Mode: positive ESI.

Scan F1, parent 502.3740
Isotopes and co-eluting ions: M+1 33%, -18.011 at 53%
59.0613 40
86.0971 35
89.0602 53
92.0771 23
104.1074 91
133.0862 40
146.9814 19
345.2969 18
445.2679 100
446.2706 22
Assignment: Tentative composition C27H52NO7+. This scan alone may not settle the call. Estimated probability 0.79. RT 394 s. Energy setting: 30.

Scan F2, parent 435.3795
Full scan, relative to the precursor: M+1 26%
59.0613 100 C2H7N2+
89.0604 57
95.9840 8
104.9928 8
133.0862 41
140.1144 7
239.1483 17
289.9007 8
430.3598 8
Assignment: Tentative composition C23H51N2O5+. This ion alone may not settle the call. Estimated probability 0.81. RT 395 s. Energy setting: 30.

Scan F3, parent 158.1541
58.0660 36 C3H8N+
70.0659 11 C4H8N+ (C5H12O lost)
71.0863 41 C5H11+ (C4H9NO lost)
72.0816 13 C4H10N+ (C5H10O lost)
86.0971 11 C5H12N+ (C4H8O lost)
96.0813 19 C6H10N+ (C3H10O lost)
118.1230 14 C6H16NO+ (C3H4 lost)
155.1543 100
156.1382 9
156.1577 28
Assignment: Likely formula C9H19NO ([M+H]+, ion C9H20NO+). Estimated probability 0.76. The spectrum may be mixed. RT 396 s. Energy setting: 30.

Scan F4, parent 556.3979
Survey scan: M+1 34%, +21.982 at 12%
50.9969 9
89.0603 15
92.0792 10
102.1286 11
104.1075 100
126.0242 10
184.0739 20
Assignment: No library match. Tentative formulas, best first: C34H54NO5+ (70% of fragment height). Fragments with one fitting formula: 104.1075 C5H14NO+, 102.1286 C6H16N+, 89.0603 C4H9O2+. Possible markers: 104.1075 (choline). RT 400 s. Energy setting: 30.

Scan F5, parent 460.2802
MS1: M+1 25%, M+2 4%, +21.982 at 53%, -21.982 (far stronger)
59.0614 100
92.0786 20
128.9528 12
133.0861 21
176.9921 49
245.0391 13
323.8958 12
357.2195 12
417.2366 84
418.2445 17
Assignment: Ion formula C21H44NNaO6P+; adduct and structure open. This ion alone may not settle the call. RT 403 s. Energy setting: 30.

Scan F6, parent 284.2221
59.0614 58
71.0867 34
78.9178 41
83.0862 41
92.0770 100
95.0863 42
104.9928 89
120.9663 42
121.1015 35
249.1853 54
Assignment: Tentative composition C16H30NO3+. This scan alone may not settle the call. The spectrum may be mixed. RT 404 s. Energy setting: 30.

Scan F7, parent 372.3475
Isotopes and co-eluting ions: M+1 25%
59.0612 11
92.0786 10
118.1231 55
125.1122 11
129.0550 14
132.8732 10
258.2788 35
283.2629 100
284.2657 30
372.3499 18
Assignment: Tentative composition C22H46NO3+. The call may need more than this one scan. RT 405 s. Energy setting: 30.

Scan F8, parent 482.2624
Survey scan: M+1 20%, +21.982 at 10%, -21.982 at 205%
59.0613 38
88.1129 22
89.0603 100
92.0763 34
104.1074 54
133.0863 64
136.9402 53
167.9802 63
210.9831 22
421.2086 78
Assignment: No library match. Formula: undetermined. Fragments with one fitting formula: 133.0863 C6H13O3+, 104.1074 C5H14NO+, 89.0603 C4H9O2+, 88.1129 C5H14N+, 59.0613 C2H7N2+. Possible markers: 133.0863 (polyethylene glycol unit), 104.1074 (choline), 89.0603 (polyethylene glycol unit). RT 405 s. Energy setting: 30.

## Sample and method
Organism or sample type: Homo sapiens
Mass spectrometer: Thermo Q Exactive Orbitrap
Material: cultured cells
Strain: THP1
Genotype: IFITM3 overexpression
Sample: group: THP1 Oe-IFITM3; chromatography: Reversed phase; ACQUITY UPLC HSS T3 (150 x 2.1mm,1.8um)
Title: IFN-inducible phospholipid levels govern endosomal antiviral immunity
